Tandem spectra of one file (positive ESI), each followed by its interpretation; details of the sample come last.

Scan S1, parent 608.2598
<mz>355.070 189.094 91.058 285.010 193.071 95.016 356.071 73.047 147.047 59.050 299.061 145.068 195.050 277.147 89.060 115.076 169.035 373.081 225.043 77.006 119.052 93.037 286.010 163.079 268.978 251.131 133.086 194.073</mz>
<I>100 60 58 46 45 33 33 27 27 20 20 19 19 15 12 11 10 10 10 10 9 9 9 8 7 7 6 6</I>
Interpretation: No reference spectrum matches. No formula scored well. Small ions: 89.060 C4H9O2+, 59.050 C3H7O+. RT = 5.3 min

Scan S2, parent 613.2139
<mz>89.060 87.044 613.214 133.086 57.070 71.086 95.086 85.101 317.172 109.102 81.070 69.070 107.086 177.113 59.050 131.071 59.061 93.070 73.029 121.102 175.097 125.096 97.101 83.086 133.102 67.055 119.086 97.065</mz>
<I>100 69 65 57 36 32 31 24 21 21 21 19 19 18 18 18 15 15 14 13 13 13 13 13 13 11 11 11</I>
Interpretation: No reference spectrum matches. No formula scored well. Small ions: 133.102 C10H13+, 121.102 C9H13+, 119.086 C9H11+, 109.102 C8H13+, 107.086 C8H11+, 97.101 C7H13+, 95.086 C7H11+, 93.070 C7H9+, 89.060 C4H9O2+, 87.044 C4H7O2+, 85.101 C6H13+, 83.086 C6H11+, 81.070 C6H9+, 73.029 C3H5O2+, 71.086 C5H11+, 69.070 C5H9+, 67.055 C5H7+, 59.061 C2H7N2+, 59.050 C3H7O+, 57.070 C4H9+. Possible markers: 89.060 (polyethylene glycol unit). RT = 5.3 min

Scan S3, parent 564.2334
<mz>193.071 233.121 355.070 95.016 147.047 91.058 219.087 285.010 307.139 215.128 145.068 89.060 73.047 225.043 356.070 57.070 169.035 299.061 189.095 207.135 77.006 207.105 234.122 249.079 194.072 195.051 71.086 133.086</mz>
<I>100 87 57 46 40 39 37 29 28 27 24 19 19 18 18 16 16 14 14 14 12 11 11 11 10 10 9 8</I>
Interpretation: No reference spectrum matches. No formula scored well. Small ions: 89.060 C4H9O2+, 71.086 C5H11+, 57.070 C4H9+. Possible markers: 89.060 (polyethylene glycol unit). RT = 5.3 min

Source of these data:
Sample origin: Homo sapiens
Mass spectrometer: Q Exactive
Extract: ethanol-water (9:1)
Method: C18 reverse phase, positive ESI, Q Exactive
Material: feces
